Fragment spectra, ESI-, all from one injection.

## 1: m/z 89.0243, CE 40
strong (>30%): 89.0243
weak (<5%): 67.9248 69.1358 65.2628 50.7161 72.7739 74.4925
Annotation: Ion formula C3H5O3-; adduct and structure open. This scan alone may not settle the call. RT 588 s.

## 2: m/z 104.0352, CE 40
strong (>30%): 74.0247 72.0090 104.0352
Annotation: Tentatively SERINE, NC(CO)C(=O)O or a related isomer (C3H7NO3, [M-H]-). Likely class: Carboxylic acids and derivatives. Estimated probability 0.62. RT 683 s.
Fragment ions: 72.0090 C2H2NO2- (loss of CH4O) | 74.0247 C2H4NO2- (loss of CH2O) | 104.0352 C3H6NO3- precursor
Ranked candidates for C3H7NO3 [M-H]-: SERINE, NC(CO)C(=O)O, p=44% | none of these, p=56%

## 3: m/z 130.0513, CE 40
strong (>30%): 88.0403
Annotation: Tentatively N-acetylalanine, CC(=O)NC(C)C(=O)O or a related isomer (C5H9NO3, [M-H]-). Likely class: Carboxylic acids and derivatives. Estimated probability 0.68. The spectrum may be mixed. RT 586 s.
Fragment ions: 88.0403 C3H6NO2- (loss of C2H2O)
Ranked candidates for C5H9NO3 [M-H]-: N-acetylalanine, CC(=O)NC(C)C(=O)O, p=40% | none of these, p=60%

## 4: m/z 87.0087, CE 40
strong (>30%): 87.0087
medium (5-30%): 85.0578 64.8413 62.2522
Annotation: Ion formula C3H3O3-; adduct and structure open. This scan alone may not settle the call. RT 605 s.

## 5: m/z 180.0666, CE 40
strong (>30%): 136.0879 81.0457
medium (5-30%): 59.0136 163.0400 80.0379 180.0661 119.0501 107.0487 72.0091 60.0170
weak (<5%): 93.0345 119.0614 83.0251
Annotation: Small ions: 72.0091 C2H2NO2-, 59.0136 C2H3O2-. The spectrum may be mixed. RT 615 s.

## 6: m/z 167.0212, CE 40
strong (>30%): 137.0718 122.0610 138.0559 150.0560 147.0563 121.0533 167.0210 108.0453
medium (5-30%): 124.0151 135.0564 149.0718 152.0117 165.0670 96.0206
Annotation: Small ions: 96.0206 C3H2N3O-. The spectrum may be mixed. RT 598 s.

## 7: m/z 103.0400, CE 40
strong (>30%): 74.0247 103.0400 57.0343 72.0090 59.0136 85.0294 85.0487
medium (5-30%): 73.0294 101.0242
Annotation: Ion formula C4H7O3-; adduct and structure open. The spectrum may be mixed. RT 623 s.

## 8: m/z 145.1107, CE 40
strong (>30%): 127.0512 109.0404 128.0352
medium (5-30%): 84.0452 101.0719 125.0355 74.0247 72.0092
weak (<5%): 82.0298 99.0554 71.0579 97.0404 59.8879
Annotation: Small ions: 101.0719 C4H9N2O-, 84.0452 C4H6NO-, 74.0247 C2H4NO2-. The spectrum may be mixed. RT 629 s.

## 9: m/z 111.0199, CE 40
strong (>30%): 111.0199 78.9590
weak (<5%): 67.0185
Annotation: Ion formula probably C4H3N2O2-. This scan alone may not settle the call. RT 665 s.

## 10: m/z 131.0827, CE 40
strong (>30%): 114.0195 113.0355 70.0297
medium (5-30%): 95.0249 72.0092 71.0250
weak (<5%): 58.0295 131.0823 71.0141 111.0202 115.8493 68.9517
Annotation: Ion formula C5H11N2O2-; adduct and structure open. Much of the strong signal is not assigned to this ion. The spectrum may be mixed. RT 646 s.

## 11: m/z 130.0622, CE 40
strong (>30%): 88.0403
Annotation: Ion C4H8N3O2-, likely [M-H]- of C4H9N3O2; structure open. This scan alone may not settle the call. Estimated probability 0.80. RT 595 s.
Fragment ions: 88.0403 C3H6NO2- (loss of CH2N2)
Ranked candidates for C4H9N3O2 [M-H]-: Creatine, CN(CC(=O)O)C(=N)N, p=32% | 3-Guanidinopropionic acid, NC(N)=NCCC(=O)O, p=4% | 2-carbamimidamidopropanoic acid, CC(NC(=N)N)C(=O)O, p=3% | none of these, p=61%

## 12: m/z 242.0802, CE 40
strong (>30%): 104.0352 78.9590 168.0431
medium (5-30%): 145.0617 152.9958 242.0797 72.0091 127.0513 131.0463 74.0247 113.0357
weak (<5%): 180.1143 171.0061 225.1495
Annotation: Ion formula probably C7H17NO6P-. Estimated probability 0.61. RT 632 s.
Fragment ions: 72.0091 C2H2NO2- | 74.0247 C2H4NO2- | 78.9590 O3P- | 104.0352 C3H6NO3- | 152.9958 C3H6O5P- (loss of C4H11NO) | 168.0431 C4H11NO4P- (loss of C3H6O2) | 242.0797 C7H17NO6P- precursor

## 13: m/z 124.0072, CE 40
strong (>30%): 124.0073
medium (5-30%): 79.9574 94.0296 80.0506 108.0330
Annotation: Likely Taurine, NCCS(=O)(=O)O or a close isomer (C2H7NO3S, [M-H]-). The spectrum may be mixed. RT 642 s.

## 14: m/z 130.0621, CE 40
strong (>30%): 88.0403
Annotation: Ion C4H8N3O2-, likely [M-H]- of C4H9N3O2; structure open. Estimated probability 0.86. RT 584 s.
Fragment ions: 88.0403 C3H6NO2- (loss of CH2N2)
Ranked candidates for C4H9N3O2 [M-H]-: Creatine, CN(CC(=O)O)C(=N)N, p=36% | 3-Guanidinopropionic acid, NC(N)=NCCC(=O)O, p=4% | 2-carbamimidamidopropanoic acid, CC(NC(=N)N)C(=O)O, p=3% | none of these, p=57%

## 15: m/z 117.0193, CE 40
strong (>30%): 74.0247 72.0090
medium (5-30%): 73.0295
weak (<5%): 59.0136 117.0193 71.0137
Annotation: Ion formula C4H5O4-; adduct and structure open. Much of the strong signal is not assigned to this ion. The spectrum may be mixed. RT 602 s.

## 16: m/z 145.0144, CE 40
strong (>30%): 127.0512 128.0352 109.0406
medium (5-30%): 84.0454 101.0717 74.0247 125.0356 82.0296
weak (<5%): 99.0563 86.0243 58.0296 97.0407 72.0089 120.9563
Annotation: Small ions: 82.0296 C4H4NO-. The spectrum may be mixed. RT 629 s.

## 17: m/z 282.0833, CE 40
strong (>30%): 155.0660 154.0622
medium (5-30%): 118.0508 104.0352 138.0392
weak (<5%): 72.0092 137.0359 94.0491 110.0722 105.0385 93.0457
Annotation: Small ions: 154.0622 C6H8N3O2-, 118.0508 C4H8NO3-, 104.0352 C3H6NO3-. The spectrum may be mixed. RT 633 s.

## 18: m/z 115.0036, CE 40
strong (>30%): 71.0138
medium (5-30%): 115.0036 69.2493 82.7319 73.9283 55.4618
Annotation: Ion formula C4H3O4-; adduct and structure open. Another ion of the same compound would help confirm this. Estimated probability 0.98. RT 671 s.
Fragment ions: 71.0138 C3H3O2- (loss of CO2) | 115.0036 C4H3O4- precursor

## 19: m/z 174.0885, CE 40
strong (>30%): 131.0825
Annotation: Ion formula probably C6H12N3O3-. Estimated probability 0.73. RT 656 s.
Fragment ions: 131.0825 C5H11N2O2- (loss of HNCO)
Ranked candidates for C6H13N3O3 [M-H]-: Citrulline, NC(=O)NCCCC(N)C(=O)O, p=14% | none of these, p=86%

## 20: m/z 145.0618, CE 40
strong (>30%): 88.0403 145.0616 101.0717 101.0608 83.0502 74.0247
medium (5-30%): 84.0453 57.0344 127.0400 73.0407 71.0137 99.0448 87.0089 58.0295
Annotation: Ion formula probably C5H9N2O3-. The call may need more than this one scan. Estimated probability 0.84. RT 582 s.
Fragment ions: 57.0344 C3H5O- (loss of C2H4N2O2) | 58.0295 C2H4NO- (loss of C3H5NO2) | 71.0137 C3H3O2- (loss of C2H6N2O) | 73.0407 C2H5N2O- (loss of C3H4O2) | 74.0247 C2H4NO2- (loss of C3H5NO) | 84.0453 C4H6NO- (loss of CH3NO2) | 87.0089 C3H3O3- (loss of C2H6N2) | 88.0403 C3H6NO2- (loss of C2H3NO) | 101.0717 C4H9N2O- (loss of CO2) | 145.0616 C5H9N2O3- precursor

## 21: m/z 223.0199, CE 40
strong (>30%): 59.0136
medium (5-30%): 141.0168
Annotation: Likely salt cluster ion: C6H9O6Na2-. Estimated probability 0.97. RT 648 s.

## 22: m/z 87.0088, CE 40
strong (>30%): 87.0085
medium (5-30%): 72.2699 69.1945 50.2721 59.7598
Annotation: Ion formula C3H3O3-; adduct and structure open. Another ion of the same compound would help confirm this. RT 640 s.

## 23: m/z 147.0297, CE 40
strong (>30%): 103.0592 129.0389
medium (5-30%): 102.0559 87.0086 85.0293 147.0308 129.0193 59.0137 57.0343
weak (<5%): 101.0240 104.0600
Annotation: Ion formula C5H7O5-; adduct and structure open. Much of the strong signal is not assigned to this ion. The spectrum may be mixed. RT 667 s.

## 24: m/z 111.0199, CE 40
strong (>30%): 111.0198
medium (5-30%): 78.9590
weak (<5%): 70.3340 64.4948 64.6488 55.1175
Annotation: Ion formula probably C4H3N2O2-. This scan alone may not settle the call. RT 677 s.

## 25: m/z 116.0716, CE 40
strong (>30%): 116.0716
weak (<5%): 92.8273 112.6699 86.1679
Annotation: Ion formula C5H10NO2-; adduct and structure open. This scan alone may not settle the call. RT 657 s.

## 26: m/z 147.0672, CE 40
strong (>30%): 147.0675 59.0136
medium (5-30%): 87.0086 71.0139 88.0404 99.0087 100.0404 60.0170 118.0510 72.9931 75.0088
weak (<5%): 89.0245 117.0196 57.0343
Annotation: Small ions: 117.0196 C4H5O4-, 89.0245 C3H5O3-, 87.0086 C3H3O3-, 75.0088 C2H3O3-, 72.9931 C2HO3-, 71.0139 C3H3O2-, 59.0136 C2H3O2-, 57.0343 C3H5O-. RT 598 s.

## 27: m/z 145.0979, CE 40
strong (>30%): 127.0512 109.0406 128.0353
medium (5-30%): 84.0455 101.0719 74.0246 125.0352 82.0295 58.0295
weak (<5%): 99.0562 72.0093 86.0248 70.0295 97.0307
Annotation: Ion formula C6H13N2O2-; adduct and structure open. Much of the strong signal is not assigned to this ion. The spectrum may be mixed. RT 621 s.

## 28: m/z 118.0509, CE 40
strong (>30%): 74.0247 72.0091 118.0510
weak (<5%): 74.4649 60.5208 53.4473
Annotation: threonine, CC(O)C(N)C(=O)O; C4H9NO3, [M-H]-. No standard was run. Likely class: Carboxylic acids and derivatives. Estimated probability 0.93. RT 601 s.
Fragment ions: 72.0091 C2H2NO2- (loss of C2H6O) | 74.0247 C2H4NO2- glycinate | 118.0510 C4H8NO3- precursor
Ranked candidates for C4H9NO3 [M-H]-: threonine, CC(O)C(N)C(=O)O, p=93% | none of these, p=7%

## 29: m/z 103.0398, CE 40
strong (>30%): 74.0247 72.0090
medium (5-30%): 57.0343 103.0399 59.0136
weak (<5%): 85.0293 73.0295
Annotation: Ion formula C4H7O3-; adduct and structure open. Much of the strong signal is not assigned to this ion. RT 644 s.

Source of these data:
Species named by the depositors: Homo sapiens
Mass spectrometer: Thermo Q Exactive Plus Orbitrap
Study design: Metabolomics of myeloid cells isolated from glioblastoma patients, comparing tumor-infiltrating cells with peripheral blood cells. The study examines the creatine pathway in tumor-associated myeloid cells.
Sample: material: Brain; chromatography: HILIC; Water''s Xbridge amide (100 x 3mm, 3.5 um)
Study: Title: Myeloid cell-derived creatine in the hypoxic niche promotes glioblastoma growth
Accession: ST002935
